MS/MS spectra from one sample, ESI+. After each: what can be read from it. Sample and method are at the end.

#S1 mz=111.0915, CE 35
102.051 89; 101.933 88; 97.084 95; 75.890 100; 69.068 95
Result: Tentative composition C6H11N2+. Another ion of the same compound would help confirm this. Some main peaks are unassigned, so the spectrum may be mixed. Retention time: 492 s.

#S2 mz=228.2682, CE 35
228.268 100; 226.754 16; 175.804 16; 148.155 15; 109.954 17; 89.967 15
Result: Tentative composition C15H34N+. A better scan would help confirm this. Retention time: 492 s.

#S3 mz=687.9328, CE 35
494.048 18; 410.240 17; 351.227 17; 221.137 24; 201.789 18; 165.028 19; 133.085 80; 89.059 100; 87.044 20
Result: No confident formula. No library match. The spectrum may be mixed. Retention time: 496 s.

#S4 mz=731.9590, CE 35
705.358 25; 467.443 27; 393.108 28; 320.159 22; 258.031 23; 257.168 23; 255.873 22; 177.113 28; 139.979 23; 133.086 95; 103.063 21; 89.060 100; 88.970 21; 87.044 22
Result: No confident formula. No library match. The spectrum may be mixed. Retention time: 499 s.

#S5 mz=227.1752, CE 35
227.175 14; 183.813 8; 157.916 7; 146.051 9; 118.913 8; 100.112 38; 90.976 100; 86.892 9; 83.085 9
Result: Tentative composition C12H23N2O2+. Another ion of the same compound would help confirm this. Some main peaks are unassigned, so the spectrum may be mixed. The spectrum may be mixed. Retention time: 504 s.

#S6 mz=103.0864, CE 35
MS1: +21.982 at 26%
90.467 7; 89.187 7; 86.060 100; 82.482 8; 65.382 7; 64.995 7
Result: Ion formula C4H11N2O+; adduct and structure open. Possibly formed in the source. Estimated probability 0.92. Retention time: 508 s.
Fragment ions: m/z 86.060 C4H8NO+ loss of NH3

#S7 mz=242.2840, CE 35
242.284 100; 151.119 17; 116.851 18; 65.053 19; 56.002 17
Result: Tentative composition C16H36N+. Retention time: 515 s.

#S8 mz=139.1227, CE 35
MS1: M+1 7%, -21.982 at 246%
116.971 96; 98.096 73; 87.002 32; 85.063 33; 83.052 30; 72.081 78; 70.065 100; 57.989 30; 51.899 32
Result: Tentative composition C8H15N2+. Some main peaks are unassigned, so the spectrum may be mixed. Retention time: 521 s.

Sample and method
Instrument: Obitrap ID-X Tribrid
Sample metadata: run type: blank; method: HILIC, positive ESI, metabolomics
Project: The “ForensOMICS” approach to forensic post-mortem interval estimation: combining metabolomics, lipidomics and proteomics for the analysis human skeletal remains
